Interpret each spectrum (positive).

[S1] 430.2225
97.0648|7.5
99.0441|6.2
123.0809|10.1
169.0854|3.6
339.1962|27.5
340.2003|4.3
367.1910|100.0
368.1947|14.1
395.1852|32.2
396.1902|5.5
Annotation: Neutral losses: H2O + NH3 to 395.1852. Low-mass fragments fit 99.0441 C5H7O2+, 97.0648 C6H9O+. Formula: undetermined. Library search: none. Retention 4.6 min.

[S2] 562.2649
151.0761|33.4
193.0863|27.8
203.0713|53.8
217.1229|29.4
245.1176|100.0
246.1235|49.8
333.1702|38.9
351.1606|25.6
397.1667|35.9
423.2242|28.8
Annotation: Best ion formula, uncertain: C29H40NO10+. Retention 4.8 min.
Fragment ions: 151.0761 C9H11O2+; 193.0863 C11H13O3+; 203.0713 C12H11O3+; 217.1229 C14H17O2+; 245.1176 C15H17O3+; 333.1702 C19H25O5+; 351.1606 C22H23O4+; 397.1667 C23H25O6+; 423.2242 C19H35O10+

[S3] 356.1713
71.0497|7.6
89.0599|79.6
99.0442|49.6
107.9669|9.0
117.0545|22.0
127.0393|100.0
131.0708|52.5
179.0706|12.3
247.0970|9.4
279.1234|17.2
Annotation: Ranked ion formulas (unconfirmed): C17H26NO7+ (score 0.59, explains 87%). Top candidate: [M+NH4]+ of C17H22O7. If C17H26NO7+: main product ions: 279.1234 C15H19O5+, 247.0970 C14H15O4+, 179.0706 C10H11O3+, 131.0708 C6H11O3+, 127.0393 C6H7O3+, 117.0545 C5H9O3+, 99.0442 C5H7O2+, 89.0599 C4H9O2+, 71.0497 C4H7O+. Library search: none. Retention 5.0 min.

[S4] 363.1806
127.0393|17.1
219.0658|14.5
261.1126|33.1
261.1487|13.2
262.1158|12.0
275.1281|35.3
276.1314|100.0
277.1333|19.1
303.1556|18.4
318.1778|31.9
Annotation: C20H27O6+; most likely C20H26O6 as [M+H]+. No structure assigned. Much of the strong signal is not assigned to this ion. Retention 5.2 min.

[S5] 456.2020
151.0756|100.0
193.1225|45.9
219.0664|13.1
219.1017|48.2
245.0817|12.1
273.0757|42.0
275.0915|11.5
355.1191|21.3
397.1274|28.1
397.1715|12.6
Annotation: Formula: undetermined. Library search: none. Retention 5.2 min.

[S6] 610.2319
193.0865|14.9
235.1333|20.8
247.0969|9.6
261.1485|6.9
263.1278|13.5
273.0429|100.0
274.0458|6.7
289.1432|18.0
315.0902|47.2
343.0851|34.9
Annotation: Ranked ion formulas (unconfirmed): C29H40NO11S+ (score 0.54, explains 92%); C23H41NNaO16+ (score 0.44, explains 89%). If C29H40NO11S+: main product ions: 343.0851 C15H19O7S+, 315.0902 C14H19O6S+, 289.1432 C17H21O4+, 273.0429 C11H13O6S+, 263.1278 C15H19O4+, 261.1485 C16H21O3+, 247.0969 C14H15O4+, 235.1333 C14H19O3+, 193.0865 C11H13O3+. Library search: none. Retention 5.2 min.

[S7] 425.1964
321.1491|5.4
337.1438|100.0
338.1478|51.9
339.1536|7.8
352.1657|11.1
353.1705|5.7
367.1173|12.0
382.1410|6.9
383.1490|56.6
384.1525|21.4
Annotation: Best ion formula, uncertain: C25H29O6+. Retention 5.3 min.
Fragment ions: 321.1491 C21H21O3+; 337.1438 C21H21O4+ loss of C4H8O2; 367.1173 C21H19O6+ loss of C4H10; 383.1490 C22H23O6+ loss of C3H6

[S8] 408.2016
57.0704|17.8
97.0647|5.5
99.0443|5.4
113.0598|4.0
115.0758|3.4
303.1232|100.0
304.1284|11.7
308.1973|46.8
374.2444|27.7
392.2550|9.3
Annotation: C21H30NO7+; most likely C21H26O7 as [M+NH4]+. No structure assigned. Retention 5.4 min.
Fragment ions: 57.0704 C4H9+; 97.0647 C6H9O+; 99.0443 C5H7O2+; 113.0598 C6H9O2+; 303.1232 C17H19O5+

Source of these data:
Species: Homo sapiens
Acquired on: Q Exactive
Material: tooth crown (enamel and dentin)
Method: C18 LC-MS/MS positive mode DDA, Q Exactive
Treatment: peroxymonosulfate bleaching
Dataset: phase 3 300 human teeth samples
Tags: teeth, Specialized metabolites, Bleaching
